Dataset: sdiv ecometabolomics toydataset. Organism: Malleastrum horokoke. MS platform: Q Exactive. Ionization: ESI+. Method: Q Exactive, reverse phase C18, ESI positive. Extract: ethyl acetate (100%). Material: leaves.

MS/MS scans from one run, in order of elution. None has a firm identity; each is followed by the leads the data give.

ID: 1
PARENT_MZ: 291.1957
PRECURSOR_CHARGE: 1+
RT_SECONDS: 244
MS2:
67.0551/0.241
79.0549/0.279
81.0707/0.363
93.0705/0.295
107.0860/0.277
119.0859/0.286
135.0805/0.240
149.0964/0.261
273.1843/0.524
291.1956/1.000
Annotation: Composition C18H27O3+; not identified further. Confidence 1.00.
Peaks:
291.1956 C18H27O3+ (precursor)
149.0964 C10H13O+
135.0805 C9H11O+
119.0859 C9H11+
107.0860 C8H11+
93.0705 C7H9+
81.0707 C6H9+
79.0549 C6H7+
67.0551 C5H7+

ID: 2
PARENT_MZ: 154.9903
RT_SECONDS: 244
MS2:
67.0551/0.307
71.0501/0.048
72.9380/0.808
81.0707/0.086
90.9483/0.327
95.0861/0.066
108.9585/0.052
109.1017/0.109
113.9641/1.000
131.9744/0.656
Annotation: Probably not a sample metabolite as such: iron adduct ion, FeC4H7N2O+. Confidence 0.95.

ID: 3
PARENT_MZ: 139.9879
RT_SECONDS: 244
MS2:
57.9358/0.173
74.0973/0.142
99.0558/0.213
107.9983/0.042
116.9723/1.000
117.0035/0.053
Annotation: Likely inorganic or metal-containing ion. This scan alone may not settle the call. Confidence 0.78.

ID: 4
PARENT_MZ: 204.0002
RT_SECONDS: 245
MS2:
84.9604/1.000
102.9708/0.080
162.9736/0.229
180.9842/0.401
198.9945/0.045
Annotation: Likely inorganic or metal-containing ion. Confidence 0.80.

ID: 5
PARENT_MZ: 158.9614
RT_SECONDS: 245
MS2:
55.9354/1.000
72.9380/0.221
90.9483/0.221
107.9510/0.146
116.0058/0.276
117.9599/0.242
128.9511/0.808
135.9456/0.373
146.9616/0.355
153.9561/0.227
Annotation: Likely inorganic or metal-containing ion. Confidence 0.80.

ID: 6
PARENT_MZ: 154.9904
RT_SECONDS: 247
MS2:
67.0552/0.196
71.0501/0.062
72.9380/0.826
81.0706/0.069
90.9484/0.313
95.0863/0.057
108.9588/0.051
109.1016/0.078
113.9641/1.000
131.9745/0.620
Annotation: Likely inorganic or metal-containing ion. Confidence 0.80.

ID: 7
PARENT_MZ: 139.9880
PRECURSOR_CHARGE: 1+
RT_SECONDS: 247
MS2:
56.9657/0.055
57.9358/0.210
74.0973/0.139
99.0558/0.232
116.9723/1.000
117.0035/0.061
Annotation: Likely inorganic or metal-containing ion. This scan alone may not settle the call. Confidence 0.78.

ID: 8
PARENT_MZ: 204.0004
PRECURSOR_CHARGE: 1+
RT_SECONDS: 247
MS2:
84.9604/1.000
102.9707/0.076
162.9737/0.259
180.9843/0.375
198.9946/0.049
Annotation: Likely inorganic or metal-containing ion. Confidence 0.80.

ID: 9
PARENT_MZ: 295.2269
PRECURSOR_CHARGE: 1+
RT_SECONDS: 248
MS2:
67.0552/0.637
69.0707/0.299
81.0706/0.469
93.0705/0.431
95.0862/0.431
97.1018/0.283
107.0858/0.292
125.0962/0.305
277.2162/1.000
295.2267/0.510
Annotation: Tentatively the lipid FA 18:3;O (C18H30O3, [M+H]+). Confidence 0.54.
Peaks:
295.2267 C18H31O3+ (precursor)
277.2162 C18H29O2+
125.0962 C8H13O+
107.0858 C8H11+
97.1018 C7H13+
95.0862 C7H11+
93.0705 C7H9+
81.0706 C6H9+
69.0707 C5H9+
67.0552 C5H7+

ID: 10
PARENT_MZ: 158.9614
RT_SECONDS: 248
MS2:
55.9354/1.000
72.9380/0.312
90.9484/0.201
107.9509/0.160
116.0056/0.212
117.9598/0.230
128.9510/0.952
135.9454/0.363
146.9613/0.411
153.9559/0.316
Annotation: Likely inorganic or metal-containing ion. Confidence 0.80.

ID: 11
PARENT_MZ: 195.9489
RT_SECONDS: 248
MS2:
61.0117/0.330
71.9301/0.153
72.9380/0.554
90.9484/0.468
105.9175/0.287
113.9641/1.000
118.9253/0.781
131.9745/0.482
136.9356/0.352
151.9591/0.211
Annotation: Likely inorganic or metal-containing ion. Confidence 0.80.

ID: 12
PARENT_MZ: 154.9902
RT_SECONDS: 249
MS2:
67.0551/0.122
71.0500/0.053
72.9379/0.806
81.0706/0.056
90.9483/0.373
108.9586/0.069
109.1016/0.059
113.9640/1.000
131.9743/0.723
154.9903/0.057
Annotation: Likely inorganic or metal-containing ion. Confidence 0.80.

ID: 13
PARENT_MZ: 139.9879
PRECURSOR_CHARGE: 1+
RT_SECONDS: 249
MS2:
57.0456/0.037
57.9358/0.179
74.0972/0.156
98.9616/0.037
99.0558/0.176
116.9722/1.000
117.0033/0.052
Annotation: Likely inorganic or metal-containing ion. This scan alone may not settle the call. Confidence 0.78.

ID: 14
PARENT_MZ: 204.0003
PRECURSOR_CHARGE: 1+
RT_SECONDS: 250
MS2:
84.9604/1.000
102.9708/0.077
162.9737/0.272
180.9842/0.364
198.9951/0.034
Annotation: Likely inorganic or metal-containing ion. Confidence 0.80.

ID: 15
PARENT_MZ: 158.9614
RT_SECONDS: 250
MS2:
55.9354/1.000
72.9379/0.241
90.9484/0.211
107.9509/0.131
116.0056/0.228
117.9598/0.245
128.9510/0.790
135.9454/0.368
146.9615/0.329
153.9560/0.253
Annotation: Likely inorganic or metal-containing ion. Confidence 0.80.

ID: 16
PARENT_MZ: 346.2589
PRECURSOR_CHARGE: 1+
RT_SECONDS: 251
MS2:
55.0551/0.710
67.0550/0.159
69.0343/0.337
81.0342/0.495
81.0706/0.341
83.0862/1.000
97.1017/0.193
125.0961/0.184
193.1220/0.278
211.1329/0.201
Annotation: C18H36NO5+; most likely C18H32O5 as [M+NH4]+. No structure assigned. Confidence 0.86.
Peaks:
125.0961 C8H13O+
97.1017 C7H13+
83.0862 C6H11+
81.0706 C6H9+
81.0342 C5H5O+
69.0343 C4H5O+
67.0550 C5H7+
55.0551 C4H7+

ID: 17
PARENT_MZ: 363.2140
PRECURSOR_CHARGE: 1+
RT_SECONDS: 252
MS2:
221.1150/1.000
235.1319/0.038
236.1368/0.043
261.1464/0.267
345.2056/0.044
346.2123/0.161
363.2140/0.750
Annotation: Ion formula probably C19H32NaO5+. Confidence 0.71.
Peaks:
363.2140 C19H32NaO5+ (precursor)
346.2123 C19H31NaO4+•
345.2056 C19H30NaO4+
261.1464 C14H22NaO3+
221.1150 C11H18NaO3+

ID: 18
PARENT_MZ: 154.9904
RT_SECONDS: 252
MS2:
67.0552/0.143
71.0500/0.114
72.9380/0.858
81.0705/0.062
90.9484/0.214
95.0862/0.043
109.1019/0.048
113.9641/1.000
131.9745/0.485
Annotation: Likely inorganic or metal-containing ion. Confidence 0.80.

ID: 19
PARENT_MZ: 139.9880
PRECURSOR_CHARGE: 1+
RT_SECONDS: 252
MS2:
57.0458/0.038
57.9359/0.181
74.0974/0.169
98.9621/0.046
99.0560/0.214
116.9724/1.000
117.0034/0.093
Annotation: Likely inorganic or metal-containing ion. This scan alone may not settle the call. Confidence 0.78.

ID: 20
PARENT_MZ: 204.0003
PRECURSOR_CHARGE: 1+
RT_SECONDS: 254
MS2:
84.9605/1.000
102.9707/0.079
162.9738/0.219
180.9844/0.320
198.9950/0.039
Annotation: Likely inorganic or metal-containing ion. Confidence 0.80.

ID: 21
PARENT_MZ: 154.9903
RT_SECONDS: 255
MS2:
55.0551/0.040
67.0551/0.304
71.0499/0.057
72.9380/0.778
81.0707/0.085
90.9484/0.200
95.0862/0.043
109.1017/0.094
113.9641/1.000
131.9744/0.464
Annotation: Probably not a sample metabolite as such: iron adduct ion, FeC4H7N2O+. Confidence 0.95.

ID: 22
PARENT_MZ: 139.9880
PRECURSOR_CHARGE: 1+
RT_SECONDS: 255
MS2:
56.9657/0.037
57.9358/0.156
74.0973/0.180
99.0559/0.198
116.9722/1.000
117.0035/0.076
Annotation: Likely inorganic or metal-containing ion. This scan alone may not settle the call. Confidence 0.78.

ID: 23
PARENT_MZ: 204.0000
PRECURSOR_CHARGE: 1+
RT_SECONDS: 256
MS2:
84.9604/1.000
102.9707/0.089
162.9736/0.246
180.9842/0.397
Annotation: Likely inorganic or metal-containing ion. Confidence 0.80.

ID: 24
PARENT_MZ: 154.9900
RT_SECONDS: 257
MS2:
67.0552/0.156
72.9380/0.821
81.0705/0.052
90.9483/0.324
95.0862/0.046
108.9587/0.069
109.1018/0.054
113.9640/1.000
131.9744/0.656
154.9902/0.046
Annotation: Likely inorganic or metal-containing ion. Confidence 0.80.

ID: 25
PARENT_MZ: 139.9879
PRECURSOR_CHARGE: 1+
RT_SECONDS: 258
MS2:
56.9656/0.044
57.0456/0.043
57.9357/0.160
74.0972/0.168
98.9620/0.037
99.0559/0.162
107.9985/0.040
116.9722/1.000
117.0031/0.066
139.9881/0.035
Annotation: Likely inorganic or metal-containing ion. This scan alone may not settle the call. Confidence 0.78.

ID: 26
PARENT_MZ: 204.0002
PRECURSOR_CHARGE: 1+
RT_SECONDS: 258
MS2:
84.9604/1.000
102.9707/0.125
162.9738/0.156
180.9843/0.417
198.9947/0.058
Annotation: Likely inorganic or metal-containing ion. Confidence 0.80.

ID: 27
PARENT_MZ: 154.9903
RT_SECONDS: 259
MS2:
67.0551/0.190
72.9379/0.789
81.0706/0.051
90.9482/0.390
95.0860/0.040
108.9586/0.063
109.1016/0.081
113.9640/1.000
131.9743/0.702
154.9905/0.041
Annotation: Likely inorganic or metal-containing ion. Confidence 0.80.

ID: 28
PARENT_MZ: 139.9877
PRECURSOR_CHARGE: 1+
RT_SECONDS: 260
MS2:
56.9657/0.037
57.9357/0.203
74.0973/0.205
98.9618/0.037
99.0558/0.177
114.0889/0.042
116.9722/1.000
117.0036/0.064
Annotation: Likely inorganic or metal-containing ion. This scan alone may not settle the call. Confidence 0.78.

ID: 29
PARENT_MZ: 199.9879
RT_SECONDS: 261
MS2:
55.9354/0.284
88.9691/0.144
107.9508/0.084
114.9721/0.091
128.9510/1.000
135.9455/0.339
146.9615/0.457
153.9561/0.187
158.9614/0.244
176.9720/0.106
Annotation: Likely inorganic or metal-containing ion. Confidence 0.80.

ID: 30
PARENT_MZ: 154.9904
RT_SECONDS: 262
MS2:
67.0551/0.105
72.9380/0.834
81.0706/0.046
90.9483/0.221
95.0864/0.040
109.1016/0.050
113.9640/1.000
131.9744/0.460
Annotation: Likely inorganic or metal-containing ion. Confidence 0.80.

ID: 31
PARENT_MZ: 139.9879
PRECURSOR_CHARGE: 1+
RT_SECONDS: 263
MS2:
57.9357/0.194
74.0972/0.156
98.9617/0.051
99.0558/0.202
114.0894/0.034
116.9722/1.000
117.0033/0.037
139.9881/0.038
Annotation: Likely inorganic or metal-containing ion. This scan alone may not settle the call. Confidence 0.78.

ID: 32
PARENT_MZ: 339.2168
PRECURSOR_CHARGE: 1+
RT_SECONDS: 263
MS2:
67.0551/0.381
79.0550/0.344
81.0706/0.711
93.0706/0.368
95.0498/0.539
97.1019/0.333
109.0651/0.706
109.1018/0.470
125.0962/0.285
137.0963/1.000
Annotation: C19H31O5+; most likely C19H30O5 as [M+H]+. No structure assigned. Confidence 0.82.
Peaks:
137.0963 C9H13O+
125.0962 C8H13O+
109.1018 C8H13+
109.0651 C7H9O+
97.1019 C7H13+
95.0498 C6H7O+
93.0706 C7H9+
81.0706 C6H9+
79.0550 C6H7+
67.0551 C5H7+

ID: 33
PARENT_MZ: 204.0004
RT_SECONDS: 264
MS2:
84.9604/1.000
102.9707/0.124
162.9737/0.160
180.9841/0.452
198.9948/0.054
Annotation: Likely inorganic or metal-containing ion. Confidence 0.80.

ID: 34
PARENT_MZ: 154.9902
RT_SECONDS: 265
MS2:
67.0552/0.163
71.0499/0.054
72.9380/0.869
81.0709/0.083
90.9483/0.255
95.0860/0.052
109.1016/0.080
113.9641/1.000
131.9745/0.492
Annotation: Likely inorganic or metal-containing ion. Confidence 0.80.
